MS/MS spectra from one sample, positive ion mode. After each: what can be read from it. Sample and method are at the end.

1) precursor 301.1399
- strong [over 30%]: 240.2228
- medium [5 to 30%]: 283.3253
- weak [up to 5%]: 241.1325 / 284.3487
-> Best ion formula, uncertain: C16H22NaO4+. A better scan would help confirm this. Elutes at 6.8 min.

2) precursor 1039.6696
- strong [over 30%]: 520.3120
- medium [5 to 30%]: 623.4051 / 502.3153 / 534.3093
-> Best ion formula, uncertain: C52H101N2O14P2+. A better scan would help confirm this. Some main peaks are unassigned, so the spectrum may be mixed. Elutes at 6.8 min.

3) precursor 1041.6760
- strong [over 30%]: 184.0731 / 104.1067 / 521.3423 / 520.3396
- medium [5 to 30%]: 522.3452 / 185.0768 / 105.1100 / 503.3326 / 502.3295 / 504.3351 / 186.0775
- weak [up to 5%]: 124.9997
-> Best ion formula, uncertain: C52H101N2O14P2+. What was isolated is the M+2 isotope of that ion. Elutes at 6.9 min.

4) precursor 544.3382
- strong [over 30%]: 184.0730 [C5H15NO4P+] / 485.2535 / 104.1067 [C5H14NO+]
- medium [5 to 30%]: 484.2511 / 526.3279 [C28H49NO6P+ (H2O lost)] / 105.1099
-> Probably LPC 20:4, C28H50NO7P, as [M+H]+. Elutes at 7.0 min.

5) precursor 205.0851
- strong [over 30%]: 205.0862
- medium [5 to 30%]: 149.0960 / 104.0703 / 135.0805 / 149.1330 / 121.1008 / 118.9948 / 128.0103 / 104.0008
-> Best ion formula, uncertain: C12H13O3+. Elutes at 6.9 min.

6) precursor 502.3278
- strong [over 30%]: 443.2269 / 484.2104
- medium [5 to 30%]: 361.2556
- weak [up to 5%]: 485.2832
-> Best ion formula, uncertain: C26H49NO6P+. A better scan would help confirm this. Elutes at 6.9 min.

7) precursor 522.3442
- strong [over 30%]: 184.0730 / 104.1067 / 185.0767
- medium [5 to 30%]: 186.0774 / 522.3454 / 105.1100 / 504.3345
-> A weak lead: LPC 18:2, C26H50NO7P, [M+H]+. What was isolated is the M+2 isotope of that ion. Elutes at 6.8 min.

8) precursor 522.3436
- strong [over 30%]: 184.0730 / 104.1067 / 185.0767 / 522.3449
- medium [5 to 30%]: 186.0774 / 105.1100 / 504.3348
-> Losses from the precursor: H2O to 504.3348. By mass alone: 104.1067 C5H14NO+. Possible markers: 104.1067 (choline). Elutes at 7.0 min.

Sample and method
Sample origin: Homo sapiens
MS platform: LTQ Velos ETD
This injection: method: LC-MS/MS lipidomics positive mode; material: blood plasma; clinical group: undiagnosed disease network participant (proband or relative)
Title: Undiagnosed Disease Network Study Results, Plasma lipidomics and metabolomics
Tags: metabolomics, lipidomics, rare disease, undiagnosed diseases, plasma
